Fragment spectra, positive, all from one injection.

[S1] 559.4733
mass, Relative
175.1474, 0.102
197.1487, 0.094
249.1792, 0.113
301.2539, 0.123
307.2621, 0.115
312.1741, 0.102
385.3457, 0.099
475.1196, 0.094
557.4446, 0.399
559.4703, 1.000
Tentative composition C36H63O4+. A better scan would help confirm this. Retention time: 734 s.

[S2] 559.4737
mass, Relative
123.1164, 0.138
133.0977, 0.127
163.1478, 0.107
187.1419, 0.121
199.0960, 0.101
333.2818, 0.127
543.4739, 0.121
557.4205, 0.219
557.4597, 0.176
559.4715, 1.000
Tentative composition C36H63O4+. A better scan would help confirm this. Retention time: 736 s.

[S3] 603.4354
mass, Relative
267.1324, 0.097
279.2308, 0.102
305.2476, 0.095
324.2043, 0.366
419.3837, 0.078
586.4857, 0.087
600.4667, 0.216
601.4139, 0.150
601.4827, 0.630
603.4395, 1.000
Tentative composition C33H64O7P+. Another ion of the same compound would help confirm this. Retention time: 734 s.

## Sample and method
Species: Mus musculus
Acquired on: maXis
Preparation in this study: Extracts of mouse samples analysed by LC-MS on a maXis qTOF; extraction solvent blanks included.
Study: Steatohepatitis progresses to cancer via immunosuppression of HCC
